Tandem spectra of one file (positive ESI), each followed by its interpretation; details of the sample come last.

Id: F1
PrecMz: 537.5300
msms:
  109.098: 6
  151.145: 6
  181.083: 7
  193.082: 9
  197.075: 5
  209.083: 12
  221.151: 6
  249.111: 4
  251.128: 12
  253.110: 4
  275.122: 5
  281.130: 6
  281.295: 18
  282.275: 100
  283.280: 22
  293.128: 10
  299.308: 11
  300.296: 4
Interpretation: C34H69N2O2+; most likely C34H68N2O2 as [M+H]+. No structure assigned. A better scan would help confirm this. Retention 626 s.
Possible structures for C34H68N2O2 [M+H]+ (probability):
N-[2-(hexadecanoylamino)ethyl]hexadecanamide, CCCCCCCCCCCCCCCC(=O)NCCNC(=O)CCCCCCCCCCCCCCC (0.25)
2-hexyl-N-[2-(2-hexyldecanoylamino)ethyl]decanamide, CCCCCCCCC(CCCCCC)C(=O)NCCNC(=O)C(CCCCCC)CCCCCCCC (0.03)
not listed (0.72)
Fragment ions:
m/z 151.145 C11H19+
m/z 221.151 C14H21O2+
m/z 282.275 C18H36NO+

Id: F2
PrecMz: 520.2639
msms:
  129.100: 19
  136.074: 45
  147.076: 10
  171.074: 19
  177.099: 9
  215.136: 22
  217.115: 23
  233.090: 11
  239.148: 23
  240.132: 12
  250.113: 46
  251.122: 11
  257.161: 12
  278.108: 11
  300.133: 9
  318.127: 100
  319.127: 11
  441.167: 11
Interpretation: Unknown. Retention 179 s.

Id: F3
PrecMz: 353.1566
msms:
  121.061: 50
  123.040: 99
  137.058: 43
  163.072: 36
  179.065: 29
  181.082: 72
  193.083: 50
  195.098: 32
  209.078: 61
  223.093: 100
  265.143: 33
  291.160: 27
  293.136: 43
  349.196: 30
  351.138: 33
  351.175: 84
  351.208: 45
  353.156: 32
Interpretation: Tentative composition C16H26NaO7+. This spectrum alone may not be enough to confirm it. Retention 709 s.
Fragment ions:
m/z 121.061 C6H10NaO+
m/z 123.040 C5H8NaO2+
m/z 137.058 C8H9O2+
m/z 163.072 C8H12NaO2+ loss of C8H14O5
m/z 179.065 C8H12NaO3+ loss of C8H14O4
m/z 181.082 C8H14NaO3+ loss of C8H12O4
m/z 195.098 C9H16NaO3+ loss of C7H10O4
m/z 265.143 C15H21O4+ loss of CH5NaO3
m/z 293.136 C16H21O5+ loss of H5NaO2
m/z 353.156 precursor

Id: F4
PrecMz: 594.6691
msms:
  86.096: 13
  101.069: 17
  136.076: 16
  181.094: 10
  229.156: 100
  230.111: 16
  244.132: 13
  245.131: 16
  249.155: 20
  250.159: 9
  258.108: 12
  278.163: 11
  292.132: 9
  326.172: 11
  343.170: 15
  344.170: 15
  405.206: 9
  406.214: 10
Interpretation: Fragments with one fitting formula: 101.069 C4H9N2O+, 86.096 C5H12N+. Retention 263 s.

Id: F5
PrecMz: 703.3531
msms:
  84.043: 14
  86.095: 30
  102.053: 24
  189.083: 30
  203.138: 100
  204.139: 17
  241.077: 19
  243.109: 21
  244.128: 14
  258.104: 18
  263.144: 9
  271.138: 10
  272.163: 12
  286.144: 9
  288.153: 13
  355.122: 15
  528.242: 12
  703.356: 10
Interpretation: Fragments with one fitting formula: 102.053 C4H8NO2+, 86.095 C5H12N+. Retention 201 s.

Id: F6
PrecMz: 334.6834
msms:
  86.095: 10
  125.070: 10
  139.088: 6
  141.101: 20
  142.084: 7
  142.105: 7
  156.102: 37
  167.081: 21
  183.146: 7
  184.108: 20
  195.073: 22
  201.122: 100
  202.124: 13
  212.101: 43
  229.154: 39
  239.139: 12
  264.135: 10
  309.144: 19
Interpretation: Fragments with one fitting formula: 86.095 C5H12N+. Retention 215 s.

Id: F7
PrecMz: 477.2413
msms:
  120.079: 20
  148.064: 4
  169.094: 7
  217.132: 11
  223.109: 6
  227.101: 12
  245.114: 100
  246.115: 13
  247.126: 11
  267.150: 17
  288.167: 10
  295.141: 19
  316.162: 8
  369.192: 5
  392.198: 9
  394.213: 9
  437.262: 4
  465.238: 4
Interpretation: Tentative formulas, best first: C21H37N2O10+ 0.10. Retention 261 s.

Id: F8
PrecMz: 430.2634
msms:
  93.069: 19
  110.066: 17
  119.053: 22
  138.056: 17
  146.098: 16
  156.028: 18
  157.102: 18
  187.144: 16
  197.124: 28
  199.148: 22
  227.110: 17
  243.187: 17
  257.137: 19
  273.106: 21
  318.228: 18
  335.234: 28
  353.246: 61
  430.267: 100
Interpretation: Fragments with one fitting formula: 93.069 C7H9+. Retention 306 s.

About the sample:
Species: Mus musculus
Mass spectrometer: maXis
Preparation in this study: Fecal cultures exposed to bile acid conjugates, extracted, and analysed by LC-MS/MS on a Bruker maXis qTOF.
Dose: 25 uM
Material: fecal culture
Treatment: Ile-conjugated bile acid
Method: LC-MS maXis
Dataset: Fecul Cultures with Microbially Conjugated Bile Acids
